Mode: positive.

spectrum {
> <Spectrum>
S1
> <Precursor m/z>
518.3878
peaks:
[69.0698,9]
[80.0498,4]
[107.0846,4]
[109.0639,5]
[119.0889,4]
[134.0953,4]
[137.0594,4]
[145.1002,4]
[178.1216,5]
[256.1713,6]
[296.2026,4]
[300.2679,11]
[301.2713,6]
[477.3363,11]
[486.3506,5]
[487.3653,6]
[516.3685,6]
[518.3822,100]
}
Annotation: Low-mass fragments fit 145.1002 C11H13+, 80.0498 C5H6N+, 69.0698 C5H9+. No confident formula. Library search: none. RT = 708 s

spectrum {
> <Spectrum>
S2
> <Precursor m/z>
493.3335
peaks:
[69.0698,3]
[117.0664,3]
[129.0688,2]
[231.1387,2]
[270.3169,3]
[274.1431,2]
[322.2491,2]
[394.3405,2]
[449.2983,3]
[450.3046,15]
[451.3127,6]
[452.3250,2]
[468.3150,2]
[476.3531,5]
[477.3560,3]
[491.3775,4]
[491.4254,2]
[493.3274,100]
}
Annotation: Low-mass fragments fit 69.0698 C5H9+. No confident formula. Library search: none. RT = 711 s

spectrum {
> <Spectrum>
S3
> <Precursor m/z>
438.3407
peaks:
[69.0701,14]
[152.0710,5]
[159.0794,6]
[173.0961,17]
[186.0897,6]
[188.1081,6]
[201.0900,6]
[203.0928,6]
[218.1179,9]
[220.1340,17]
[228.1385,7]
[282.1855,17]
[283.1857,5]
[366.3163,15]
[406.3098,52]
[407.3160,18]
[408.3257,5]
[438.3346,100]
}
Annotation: Ion formula probably C29H44NO2+. Confidence 0.63. RT = 716 s.
Peak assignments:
- m/z 69.0701 C5H9+
- m/z 152.0710 C8H10NO2+
- m/z 159.0794 C11H11O+
- m/z 173.0961 C12H13O+
- m/z 186.0897 C12H12NO+
- m/z 201.0900 C13H13O2+
- m/z 203.0928 C12H13NO2+•
- m/z 218.1179 C13H16NO2+
- m/z 220.1340 C13H18NO2+
- m/z 228.1385 C15H18NO+
- m/z 282.1855 C19H24NO+
- m/z 366.3163 C26H40N+ loss of C3H4O2
- m/z 406.3098 C28H40NO+ loss of CH4O
- m/z 408.3257 C28H42NO+ loss of CH2O
- m/z 438.3346 C29H44NO2+ (precursor)

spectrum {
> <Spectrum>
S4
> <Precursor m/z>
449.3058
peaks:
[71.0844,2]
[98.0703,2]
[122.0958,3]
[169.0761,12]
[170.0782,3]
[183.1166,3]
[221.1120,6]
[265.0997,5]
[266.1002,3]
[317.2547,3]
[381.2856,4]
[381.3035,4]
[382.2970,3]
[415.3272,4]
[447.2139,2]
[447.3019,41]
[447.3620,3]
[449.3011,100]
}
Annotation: Low-mass fragments fit 122.0958 C8H12N+, 71.0844 C5H11+. No confident formula. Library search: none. RT = 717 s

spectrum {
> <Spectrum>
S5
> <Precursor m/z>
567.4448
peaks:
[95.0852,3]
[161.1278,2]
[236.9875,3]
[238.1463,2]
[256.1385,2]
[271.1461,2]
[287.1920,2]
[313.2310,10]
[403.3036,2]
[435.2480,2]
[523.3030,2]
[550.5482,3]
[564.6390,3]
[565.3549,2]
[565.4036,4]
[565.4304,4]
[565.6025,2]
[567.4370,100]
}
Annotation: Low-mass fragments fit 95.0852 C7H11+. No confident formula. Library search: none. RT = 718 s

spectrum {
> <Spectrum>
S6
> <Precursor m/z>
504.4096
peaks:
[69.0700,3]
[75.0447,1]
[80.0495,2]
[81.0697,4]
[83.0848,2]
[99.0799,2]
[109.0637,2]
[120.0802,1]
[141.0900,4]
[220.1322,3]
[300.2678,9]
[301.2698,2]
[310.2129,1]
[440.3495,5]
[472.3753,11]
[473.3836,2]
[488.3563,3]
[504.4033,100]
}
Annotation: Candidate ion formulas, none certain: C31H54NO4+ (83% of fragment height). Assuming C31H54NO4+: assigned ions: 472.3753 C30H50NO3+, 440.3495 C29H46NO2+, 300.2678 C21H34N+, 220.1322 C13H18NO2+, 141.0900 C8H13O2+, 120.0802 C8H10N+, 109.0637 C7H9O+, 99.0799 C6H11O+, 83.0848 C6H11+, 81.0697 C6H9+, 80.0495 C5H6N+, 75.0447 C3H7O2+, 69.0700 C5H9+. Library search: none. RT = 722 s

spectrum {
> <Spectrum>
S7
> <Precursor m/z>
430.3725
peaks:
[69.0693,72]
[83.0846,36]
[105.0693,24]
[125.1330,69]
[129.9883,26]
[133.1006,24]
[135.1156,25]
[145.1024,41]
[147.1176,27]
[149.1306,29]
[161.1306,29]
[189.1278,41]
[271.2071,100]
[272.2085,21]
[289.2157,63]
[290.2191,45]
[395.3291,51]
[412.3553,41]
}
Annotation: Composition C28H48NO2+; not identified further. Confidence 1.00. RT = 724 s.
Peak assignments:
- m/z 69.0693 C5H9+
- m/z 83.0846 C6H11+
- m/z 105.0693 C8H9+
- m/z 125.1330 C9H17+
- m/z 133.1006 C10H13+
- m/z 135.1156 C10H15+
- m/z 147.1176 C11H15+
- m/z 189.1278 C13H17O+
- m/z 289.2157 C19H29O2+
- m/z 395.3291 C28H43O+ loss of H2O + NH3
- m/z 412.3553 C28H46NO+ loss of H2O

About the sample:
Sample origin: Stachybotrys
MS platform: Xevo G2 Q-Tof
Project: Stachybotrys at
